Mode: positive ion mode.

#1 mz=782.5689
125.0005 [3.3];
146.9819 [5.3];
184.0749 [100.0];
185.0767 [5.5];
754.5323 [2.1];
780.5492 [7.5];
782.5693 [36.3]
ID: Ion formula probably C44H81NO8P+. Class: Glycerophospholipids. (p = 0.70). RT = 16.3 min

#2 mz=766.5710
146.9815 [21.3];
184.0736 [100.0];
185.0764 [8.1];
549.4903 [4.9];
571.4740 [4.2] <C37H63O4+>;
597.4828 [5.4];
627.5259 [4.2];
628.5331 [4.1] <C40H70NO4+>;
728.5159 [5.8];
732.5504 [8.8];
745.4763 [3.9];
754.5374 [18.1];
755.5364 [6.6];
756.5428 [4.1];
758.5599 [5.8];
759.5643 [3.8];
762.5824 [7.0];
766.5723 [16.9] <C44H81NO7P+ (precursor)>
ID: Ion formula probably C44H81NO7P+. Class: Glycerophospholipids. (p = 0.87). RT = 16.3 min

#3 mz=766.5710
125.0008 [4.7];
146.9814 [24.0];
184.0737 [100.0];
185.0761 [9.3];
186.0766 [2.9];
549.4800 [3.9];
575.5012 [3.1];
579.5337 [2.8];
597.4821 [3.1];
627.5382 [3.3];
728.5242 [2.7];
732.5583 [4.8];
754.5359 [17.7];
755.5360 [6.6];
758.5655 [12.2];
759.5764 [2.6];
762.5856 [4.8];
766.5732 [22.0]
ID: Composition C44H81NO7P+; not identified further. This scan alone may not settle the call. (p = 0.98). RT = 16.3 min

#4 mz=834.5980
125.0003 [6.6];
146.9814 [8.9];
184.0734 [100.0];
185.0775 [11.2];
571.4647 [5.5];
647.4959 [5.9] <C36H72O7P+>;
648.5029 [6.1];
651.5341 [8.4];
728.5148 [4.8];
747.4899 [6.1] <C43H72O8P+ loss of C5H13N>;
754.5301 [4.2];
755.5285 [4.7];
768.4791 [4.1];
830.5596 [13.0];
831.5698 [20.5];
831.6948 [4.8];
832.5787 [8.7];
834.6000 [25.3] <C48H85NO8P+ (precursor)>
ID: Likely the lipid PC 40:6 (C48H84NO8P, [M+H]+). (p = 0.80). RT = 16.3 min

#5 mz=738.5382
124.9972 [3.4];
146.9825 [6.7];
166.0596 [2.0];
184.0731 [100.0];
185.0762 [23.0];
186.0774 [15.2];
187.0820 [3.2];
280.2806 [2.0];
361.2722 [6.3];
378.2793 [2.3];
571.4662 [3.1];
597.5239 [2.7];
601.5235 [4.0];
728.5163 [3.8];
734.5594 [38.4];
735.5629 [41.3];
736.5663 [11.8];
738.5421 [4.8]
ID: Ion formula probably C42H77NO7P+. RT = 16.4 min

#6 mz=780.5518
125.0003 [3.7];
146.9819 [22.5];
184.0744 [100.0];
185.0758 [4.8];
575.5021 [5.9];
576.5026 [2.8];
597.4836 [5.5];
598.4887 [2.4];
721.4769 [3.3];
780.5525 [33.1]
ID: Ion formula probably C42H80NNaO8P+. Class: Glycerophospholipids. (p = 0.62). RT = 16.4 min

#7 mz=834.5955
124.9993 [5.1];
146.9827 [13.4];
184.0728 [100.0];
185.0765 [12.3];
597.4822 [4.5];
648.4876 [3.6];
649.5057 [4.0];
651.5299 [10.9];
652.5773 [5.3];
653.5493 [7.3];
747.4891 [5.1] <C43H72O8P+ loss of C5H13N>;
754.5146 [4.8] <C45H73NO6P+ loss of C3H12O2>;
780.5528 [7.4] <C44H79NO8P+ loss of C4H6>;
822.5181 [5.6];
830.5717 [8.5];
831.5643 [6.7];
832.5730 [9.6];
834.5973 [34.3] <C48H85NO8P+ (precursor)>
ID: C48H85NO8P+; most likely C48H84NO8P as [M+H]+. No structure assigned. Class: Glycerophospholipids. (p = 0.71). RT = 16.4 min

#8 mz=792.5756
125.0010 [3.3];
146.9824 [10.4];
184.0735 [100.0];
185.0758 [9.0];
605.5484 [32.4] <C39H73O4+>;
606.5507 [20.4];
607.5552 [3.6];
651.5281 [4.2];
732.5552 [3.7];
754.5295 [4.0];
755.5491 [3.4];
780.5537 [5.8];
781.5522 [4.7];
788.6115 [5.4];
789.5741 [4.7];
789.6285 [4.8];
790.5587 [6.0];
792.5869 [24.3]
ID: C42H83NO10P+; most likely C42H82NO10P as [M+H]+. No structure assigned. Class: Glycerophospholipids. This scan alone may not settle the call. (p = 0.74). RT = 16.4 min

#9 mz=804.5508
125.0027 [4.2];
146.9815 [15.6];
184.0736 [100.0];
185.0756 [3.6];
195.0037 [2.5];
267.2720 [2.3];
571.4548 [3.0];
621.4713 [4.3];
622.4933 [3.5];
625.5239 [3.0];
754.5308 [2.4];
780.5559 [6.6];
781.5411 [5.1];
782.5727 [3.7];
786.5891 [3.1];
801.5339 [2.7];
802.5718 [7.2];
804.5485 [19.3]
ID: Likely the lipid PC 38:7 (C46H78NO8P, [M+H]+). (p = 0.89). RT = 16.4 min

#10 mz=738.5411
125.0013 [7.9];
146.9799 [6.9];
184.0740 [100.0];
185.0758 [28.2];
186.0765 [11.6];
187.0794 [4.9];
361.2751 [13.5] <C23H37O3+>;
378.2745 [8.8] <C19H41NO4P+>;
379.2761 [4.2];
597.5264 [4.4] <C40H69O3+>;
598.5313 [4.8] <C36H73NO3P+>;
601.5134 [4.8];
706.5470 [4.1];
728.5275 [5.8];
734.5597 [34.7];
735.5652 [26.1];
736.5673 [10.3];
738.5363 [13.9] <C42H77NO7P+ (precursor)>
ID: Ion formula probably C42H77NO7P+. Class: Glycerophospholipids. (p = 0.69). RT = 16.4 min

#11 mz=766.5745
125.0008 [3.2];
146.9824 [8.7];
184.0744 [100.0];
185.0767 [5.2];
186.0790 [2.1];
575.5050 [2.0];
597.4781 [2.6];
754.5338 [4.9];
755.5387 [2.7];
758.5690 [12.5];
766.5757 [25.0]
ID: Ion formula probably C44H81NO7P+. Class: Glycerophospholipids. (p = 0.87). RT = 16.4 min

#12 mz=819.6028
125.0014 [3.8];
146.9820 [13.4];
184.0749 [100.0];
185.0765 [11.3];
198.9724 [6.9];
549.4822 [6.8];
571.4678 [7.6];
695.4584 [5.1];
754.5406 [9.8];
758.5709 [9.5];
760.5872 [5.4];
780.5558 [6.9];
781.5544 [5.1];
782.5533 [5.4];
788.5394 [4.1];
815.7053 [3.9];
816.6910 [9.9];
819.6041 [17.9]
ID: Likely the lipid PC O-40:7 (C48H84NO7P, [M+H]+). The selected precursor is its M+1 isotope peak. (p = 0.74). RT = 16.5 min

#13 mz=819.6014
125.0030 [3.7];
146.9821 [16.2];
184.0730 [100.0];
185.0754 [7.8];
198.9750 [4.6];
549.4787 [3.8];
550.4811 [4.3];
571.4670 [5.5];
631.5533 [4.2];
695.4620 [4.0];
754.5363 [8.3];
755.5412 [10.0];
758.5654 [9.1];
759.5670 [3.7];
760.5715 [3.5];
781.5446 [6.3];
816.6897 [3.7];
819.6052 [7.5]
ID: Tentatively the lipid PC O-40:7 (C48H84NO7P, [M+H]+). The selected precursor is its M+1 isotope peak. (p = 0.55). RT = 16.5 min

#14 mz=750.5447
146.9824 [16.3];
184.0743 [100.0];
185.0772 [6.7];
361.2734 [5.2] <C23H37O3+>;
364.2645 [4.0];
387.2897 [10.0];
388.2931 [3.2];
549.4859 [6.2];
571.4746 [3.9];
609.5240 [2.8];
610.5173 [2.7];
611.5357 [9.2];
612.5367 [4.4];
695.4608 [4.0];
728.5145 [4.7];
747.5673 [3.0];
748.5818 [31.2];
750.5466 [9.4] <C40H81NO7PS+ (precursor)>
ID: [M+H]+ of C40H80NO7PS; a weak lead is palmitoyl monothiophosphatidylcholine, CCCCCCCCCCCCCCCC(=O)OCC(COP(=O)([O-])OCC[N+](C)(C)C)SC(=O)CCCCCCCCCCCCCCC or something close to it. Class: Glycerophospholipids. (p = 0.61). RT = 16.5 min.
Ranked candidates for C40H80NO7PS [M+H]+: palmitoyl monothiophosphatidylcholine, CCCCCCCCCCCCCCCC(=O)OCC(COP(=O)([O-])OCC[N+](C)(C)C)SC(=O)CCCCCCCCCCCCCCC: 12%; none of these: 88%

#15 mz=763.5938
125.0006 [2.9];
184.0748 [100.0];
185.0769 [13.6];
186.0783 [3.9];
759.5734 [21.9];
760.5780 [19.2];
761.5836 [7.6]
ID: Ion formula probably C41H84N2O8P+. Another ion of the same compound would help confirm this. (p = 0.50). RT = 16.5 min

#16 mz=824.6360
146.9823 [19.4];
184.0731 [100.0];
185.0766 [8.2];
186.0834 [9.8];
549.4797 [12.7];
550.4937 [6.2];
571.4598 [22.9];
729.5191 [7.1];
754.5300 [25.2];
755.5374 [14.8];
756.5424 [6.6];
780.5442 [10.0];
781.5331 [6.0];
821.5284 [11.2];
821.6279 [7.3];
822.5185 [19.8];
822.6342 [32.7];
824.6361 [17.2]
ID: Tentatively the lipid SM 42:5;O3 (C47H87N2O7P, [M+H]+). The selected precursor is its M+1 isotope peak. (p = 0.66). RT = 16.6 min

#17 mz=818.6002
125.0002 [5.6];
146.9792 [11.4];
184.0737 [100.0];
185.0742 [18.3];
198.9776 [11.3] <C7H4O5P+>;
571.4608 [3.8];
597.4809 [5.7];
754.5280 [8.4];
758.5766 [8.6];
759.5682 [5.6] <C46H80O6P+ loss of C2H5NO>;
780.5413 [10.5];
781.5552 [4.2];
782.5540 [3.5];
814.6790 [3.9];
815.6915 [4.9];
816.5488 [6.0];
816.6929 [3.5];
818.6004 [17.3] <C48H85NO7P+ (precursor)>
ID: C48H85NO7P+; most likely C48H84NO7P as [M+H]+. No structure assigned. This scan alone may not settle the call. (p = 0.84). RT = 16.6 min

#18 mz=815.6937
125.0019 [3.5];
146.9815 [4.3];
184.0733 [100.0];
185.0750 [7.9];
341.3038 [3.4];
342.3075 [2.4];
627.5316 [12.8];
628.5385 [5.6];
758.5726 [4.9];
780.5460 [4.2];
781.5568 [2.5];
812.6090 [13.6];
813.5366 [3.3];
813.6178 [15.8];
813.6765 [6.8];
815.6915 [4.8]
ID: Tentatively the lipid SM 42:1;O2 (C47H95N2O6P, [M+H]+). (p = 0.57). RT = 16.6 min

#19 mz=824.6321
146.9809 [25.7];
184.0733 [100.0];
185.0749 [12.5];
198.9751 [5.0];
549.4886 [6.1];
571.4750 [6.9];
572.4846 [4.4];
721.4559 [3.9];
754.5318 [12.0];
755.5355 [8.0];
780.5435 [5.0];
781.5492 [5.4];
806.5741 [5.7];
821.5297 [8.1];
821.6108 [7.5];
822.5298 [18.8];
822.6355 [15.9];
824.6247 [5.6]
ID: Tentatively the lipid SM 42:5;O3 (C47H87N2O7P, [M+H]+). The selected precursor is its M+1 isotope peak. (p = 0.58). RT = 16.7 min

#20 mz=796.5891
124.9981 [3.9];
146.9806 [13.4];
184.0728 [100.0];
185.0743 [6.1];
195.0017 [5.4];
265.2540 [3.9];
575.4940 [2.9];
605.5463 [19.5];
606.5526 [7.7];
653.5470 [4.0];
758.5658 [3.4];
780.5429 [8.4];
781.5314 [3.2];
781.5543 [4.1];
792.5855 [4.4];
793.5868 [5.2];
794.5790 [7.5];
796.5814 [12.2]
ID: Ion formula probably C45H83NO8P+. RT = 16.8 min

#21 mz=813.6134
125.0010 [2.3];
146.9794 [3.9];
184.0726 [100.0];
185.0758 [7.5];
207.9958 [2.4];
341.3069 [3.1];
627.5316 [7.0];
628.5323 [4.8] <C40H70NO4+>;
780.5441 [2.3];
781.5438 [2.2];
809.5799 [4.8];
810.5844 [3.2];
813.6165 [16.6] <C45H86N2O8P+ (precursor)>
ID: C45H86N2O8P+; most likely C45H82NO8P as [M+NH4]+. No structure assigned. This scan alone may not settle the call. (p = 0.72). RT = 16.8 min

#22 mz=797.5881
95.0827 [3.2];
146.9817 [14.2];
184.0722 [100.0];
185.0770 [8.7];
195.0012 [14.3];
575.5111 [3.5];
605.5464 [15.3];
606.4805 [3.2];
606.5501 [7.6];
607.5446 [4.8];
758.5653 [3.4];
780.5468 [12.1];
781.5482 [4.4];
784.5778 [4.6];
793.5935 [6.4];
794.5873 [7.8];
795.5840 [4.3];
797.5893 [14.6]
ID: Ion formula probably C45H83NO8P+. RT = 16.8 min

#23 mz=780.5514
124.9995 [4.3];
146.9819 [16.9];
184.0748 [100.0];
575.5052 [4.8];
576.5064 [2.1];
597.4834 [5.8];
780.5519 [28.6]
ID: Ion formula probably C42H80NNaO8P+. Class: Glycerophospholipids. (p = 0.62). RT = 16.9 min

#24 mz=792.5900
109.1030 [3.0];
125.0009 [3.3];
146.9816 [9.9];
184.0738 [100.0];
185.0772 [8.7];
605.5496 [18.6] <C39H73O4+>;
606.5538 [8.2];
607.5572 [2.2];
780.5525 [4.8];
781.5479 [4.1];
788.5621 [5.6];
789.5580 [4.9];
790.5504 [7.6];
792.5895 [30.7] <C46H83NO7P+ (precursor)>
ID: C46H83NO7P+; most likely C46H82NO7P as [M+H]+. No structure assigned. This scan alone may not settle the call. (p = 0.84). RT = 16.9 min

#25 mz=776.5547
146.9806 [55.2];
164.0075 [5.6];
184.0726 [100.0];
185.0752 [9.3];
294.3164 [7.0] <C20H40N+>;
385.2716 [31.1];
386.2706 [8.3] <C24H36NO3+>;
392.2879 [12.3];
465.2291 [6.5];
509.2881 [5.5];
575.4984 [14.3];
597.4838 [26.3];
635.5327 [6.4];
721.4693 [9.0];
758.5588 [8.7];
766.5697 [8.5];
774.5952 [27.2];
776.5515 [23.9] <C45H79NO7P+ (precursor)>
ID: Ion formula probably C45H79NO7P+. The call may need more than this one scan. (p = 0.68). RT = 17.0 min

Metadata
Organism: Homo sapiens
MS platform: maXis
Sample metadata: clinical group: cystic fibrosis; extract: ethyl acetate:methanol:water 2:2:1; material: lung tissue
Data set: Cystic Fibrosis Human lung tissue
Repository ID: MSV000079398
